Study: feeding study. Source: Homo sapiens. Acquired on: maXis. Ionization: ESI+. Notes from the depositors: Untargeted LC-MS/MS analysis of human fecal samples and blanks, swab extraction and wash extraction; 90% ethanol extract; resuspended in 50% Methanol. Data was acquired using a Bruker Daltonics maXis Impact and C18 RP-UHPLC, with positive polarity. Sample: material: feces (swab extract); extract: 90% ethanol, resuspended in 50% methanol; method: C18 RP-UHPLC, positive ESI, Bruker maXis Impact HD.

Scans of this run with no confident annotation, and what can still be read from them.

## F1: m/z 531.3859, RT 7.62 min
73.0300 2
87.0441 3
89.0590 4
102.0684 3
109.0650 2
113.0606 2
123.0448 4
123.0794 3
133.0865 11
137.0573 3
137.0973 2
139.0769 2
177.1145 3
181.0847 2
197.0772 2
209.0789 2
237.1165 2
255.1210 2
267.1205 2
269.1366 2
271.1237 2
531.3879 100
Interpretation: Small ions: 137.0973 C9H13O+, 133.0865 C6H13O3+, 113.0606 C6H9O2+, 89.0590 C4H9O2+, 87.0441 C4H7O2+. Commonly read as 133.0865 (polyethylene glycol unit), 89.0590 (polyethylene glycol unit), though other structures fit.

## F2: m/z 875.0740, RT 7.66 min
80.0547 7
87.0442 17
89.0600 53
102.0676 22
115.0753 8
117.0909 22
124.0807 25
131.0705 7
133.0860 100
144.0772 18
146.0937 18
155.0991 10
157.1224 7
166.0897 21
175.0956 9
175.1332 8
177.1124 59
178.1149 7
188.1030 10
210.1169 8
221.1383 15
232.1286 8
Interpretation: Small ions: 89.0600 C4H9O2+, 87.0442 C4H7O2+. Commonly read as 89.0600 (polyethylene glycol unit), though other structures fit.

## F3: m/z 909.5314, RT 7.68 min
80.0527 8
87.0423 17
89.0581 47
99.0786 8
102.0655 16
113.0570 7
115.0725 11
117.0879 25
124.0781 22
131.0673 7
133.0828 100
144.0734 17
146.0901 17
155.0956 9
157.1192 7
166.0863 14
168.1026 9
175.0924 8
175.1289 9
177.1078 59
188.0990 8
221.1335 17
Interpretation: Small ions: 102.0655 C3H8N3O+.

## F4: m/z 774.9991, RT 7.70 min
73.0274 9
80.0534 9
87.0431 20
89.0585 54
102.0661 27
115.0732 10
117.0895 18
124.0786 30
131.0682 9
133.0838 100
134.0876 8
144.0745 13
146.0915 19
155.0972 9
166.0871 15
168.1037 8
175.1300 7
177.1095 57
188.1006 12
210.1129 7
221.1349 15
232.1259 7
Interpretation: Small ions: 146.0915 C5H12N3O2+, 89.0585 C4H9O2+, 87.0431 C4H7O2+, 73.0274 C3H5O2+. Commonly read as 89.0585 (polyethylene glycol unit), though other structures fit.

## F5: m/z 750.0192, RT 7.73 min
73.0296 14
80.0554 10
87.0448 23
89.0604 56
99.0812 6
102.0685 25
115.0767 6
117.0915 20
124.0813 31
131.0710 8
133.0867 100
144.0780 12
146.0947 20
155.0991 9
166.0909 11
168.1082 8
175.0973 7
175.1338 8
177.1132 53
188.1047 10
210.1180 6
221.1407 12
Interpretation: Small ions: 117.0915 C6H13O2+, 99.0812 C6H11O+, 89.0604 C4H9O2+, 87.0448 C4H7O2+, 73.0296 C3H5O2+. Commonly read as 89.0604 (polyethylene glycol unit), though other structures fit.

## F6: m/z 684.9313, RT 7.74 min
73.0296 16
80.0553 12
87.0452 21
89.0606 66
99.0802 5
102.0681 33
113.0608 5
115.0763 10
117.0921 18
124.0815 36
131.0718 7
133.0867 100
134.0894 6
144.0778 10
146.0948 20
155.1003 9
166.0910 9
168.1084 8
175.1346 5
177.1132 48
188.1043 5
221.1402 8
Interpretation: Small ions: 117.0921 C6H13O2+, 115.0763 C6H11O2+, 113.0608 C6H9O2+, 89.0606 C4H9O2+, 87.0452 C4H7O2+, 73.0296 C3H5O2+. Commonly read as 89.0606 (polyethylene glycol unit), though other structures fit.

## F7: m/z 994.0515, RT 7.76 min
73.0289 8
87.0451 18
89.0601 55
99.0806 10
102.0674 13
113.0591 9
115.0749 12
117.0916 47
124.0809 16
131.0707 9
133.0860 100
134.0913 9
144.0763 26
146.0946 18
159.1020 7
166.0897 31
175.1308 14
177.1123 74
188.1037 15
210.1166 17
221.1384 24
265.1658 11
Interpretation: Small ions: 117.0916 C6H13O2+, 89.0601 C4H9O2+, 87.0451 C4H7O2+, 73.0289 C3H5O2+. Commonly read as 89.0601 (polyethylene glycol unit), though other structures fit.

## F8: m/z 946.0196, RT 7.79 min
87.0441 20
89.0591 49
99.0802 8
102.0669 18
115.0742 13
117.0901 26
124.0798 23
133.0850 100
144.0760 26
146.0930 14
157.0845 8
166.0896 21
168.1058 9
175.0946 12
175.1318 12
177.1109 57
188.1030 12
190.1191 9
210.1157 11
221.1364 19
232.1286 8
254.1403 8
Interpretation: Small ions: 144.0760 C5H10N3O2+, 89.0591 C4H9O2+, 87.0441 C4H7O2+. Commonly read as 89.0591 (polyethylene glycol unit), though other structures fit.
